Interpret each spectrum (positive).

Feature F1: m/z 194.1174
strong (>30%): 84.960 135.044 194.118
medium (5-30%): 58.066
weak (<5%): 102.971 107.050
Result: Tentatively (4-carboxyphenyl)methyl-trimethylazanium, C[N+](C)(C)Cc1ccc(C(=O)O)cc1 (C11H16NO2, [M]+). Confidence 0.53.
Possible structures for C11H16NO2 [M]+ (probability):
- (4-carboxyphenyl)methyl-trimethylazanium, C[N+](C)(C)Cc1ccc(C(=O)O)cc1 (0.53)
- (3-carboxyphenyl)methyl-trimethylazanium, C[N+](C)(C)Cc1cccc(C(=O)O)c1 (0.05)
- something else (0.42)
Fragment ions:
- 194.118 C11H16NO2+ precursor
- 135.044 C8H7O2+ (loss of C3H9N)
- 107.050 C7H7O+ (loss of C4H9NO)
- 58.066 C3H8N+ (loss of C8H8O2)

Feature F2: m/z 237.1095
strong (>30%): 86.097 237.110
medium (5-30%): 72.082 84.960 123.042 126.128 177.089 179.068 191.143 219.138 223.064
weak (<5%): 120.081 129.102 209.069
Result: Mass differences fit C2H4O2 to 177.089. Small ions: 129.102 C6H13N2O+, 120.081 C8H10N+. Possible markers: 120.081 (phenylalanine immonium). No confident formula. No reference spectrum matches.

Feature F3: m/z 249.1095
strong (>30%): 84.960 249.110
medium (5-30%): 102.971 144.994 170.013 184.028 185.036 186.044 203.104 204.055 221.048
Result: Best ion formula, uncertain: C12H18NaO4+. A better scan would help confirm this.

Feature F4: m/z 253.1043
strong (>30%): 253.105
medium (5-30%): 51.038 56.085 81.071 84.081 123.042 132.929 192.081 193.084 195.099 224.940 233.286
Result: Mass differences fit C2H4O2 to 193.084. No confident formula. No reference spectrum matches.

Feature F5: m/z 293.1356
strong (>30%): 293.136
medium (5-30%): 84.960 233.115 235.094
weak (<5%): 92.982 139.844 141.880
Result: Best ion formula, uncertain: C14H22NaO5+. Confidence 0.51.
Possible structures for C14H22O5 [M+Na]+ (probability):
- C=CC1C(C2COC(C)(C)O2)OC2OC(C)(C)OC21 (0.10)
- something else (0.90)
Fragment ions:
- 293.136 C14H22NaO5+ precursor
- 235.094 C11H16NaO4+ (loss of C3H6O)
- 233.115 C12H18NaO3+ (loss of C2H4O2)
- 92.982 CHO5+

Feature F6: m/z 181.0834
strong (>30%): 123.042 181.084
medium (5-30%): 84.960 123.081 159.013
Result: Best ion formula, uncertain: C8H14NaO3+. Confidence 0.87.
Possible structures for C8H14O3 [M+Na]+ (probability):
- 1-hydroxypropyl 2-methylbut-2-enoate, CC=C(C)C(=O)OC(O)CC (0.27)
- 4-hydroxy-4-methylheptane-2,6-dione, CC(=O)CC(C)(O)CC(C)=O (0.09)
- 1-hydroxypropyl 3-methylbut-2-enoate, CCC(O)OC(=O)C=C(C)C (0.07)
- 6-hydroxy-6-methylheptane-2,4-dione, CC(=O)CC(=O)CC(C)(C)O (0.06)
- something else (0.51)
Fragment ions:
- 181.084 C8H14NaO3+ precursor
- 123.081 C8H11O+ (loss of H3NaO2)
- 123.042 C5H8NaO2+ (loss of C3H6O)

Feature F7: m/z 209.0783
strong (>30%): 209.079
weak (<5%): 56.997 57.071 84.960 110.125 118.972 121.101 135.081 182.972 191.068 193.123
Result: Best ion formula, uncertain: C9H14NaO4+. The call may need more than this one scan. Confidence 0.76.
Fragment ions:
- 209.079 C9H14NaO4+ precursor
- 191.068 C9H12NaO3+ (loss of H2O)
- 135.081 C9H11O+ (loss of H3NaO3)
- 57.071 C4H9+ (loss of C5H5NaO4)
- 56.997 C2HO2+ (loss of C7H13NaO2)

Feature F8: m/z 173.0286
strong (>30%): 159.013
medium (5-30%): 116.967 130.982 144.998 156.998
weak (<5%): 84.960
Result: Probably not a sample metabolite as such: magnesium adduct ion, MgC4H6N4ONa+. Confidence 0.83.

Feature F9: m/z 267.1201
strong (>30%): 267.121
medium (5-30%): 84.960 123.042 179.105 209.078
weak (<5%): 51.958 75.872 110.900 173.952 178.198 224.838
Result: Best ion formula, uncertain: C12H20NaO5+. Another ion of the same compound would help confirm this. Confidence 0.77.
Fragment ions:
- 267.121 C12H20NaO5+ precursor
- 209.078 C9H14NaO4+ (loss of C3H6O)
- 179.105 C9H16NaO2+ (loss of C3H4O3)
- 123.042 C5H8NaO2+ (loss of C7H12O3)

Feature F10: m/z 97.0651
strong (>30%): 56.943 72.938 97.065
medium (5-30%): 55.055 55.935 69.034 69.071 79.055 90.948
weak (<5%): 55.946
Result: Best ion formula, uncertain: C6H9O+. The call may need more than this one scan. Much of the strong signal is not assigned to this ion.

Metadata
MS platform: Q Exactive
Study design: A plate of chemical standards run on a Q Exactive to build reference MS/MS spectra for the GNPS library using the MSMS-Chooser workflow. Each well holds a different standard, so there is no experimental comparison.
Preparation in this study: Chemical standards in a 96-well plate, analysed by LC-MS/MS on a Q Exactive, positive mode (p).
Run type: standard
Method: Q Exactive, positive mode, LC-MS/MS
Dataset: MSMS-Chooser - GNPS00006
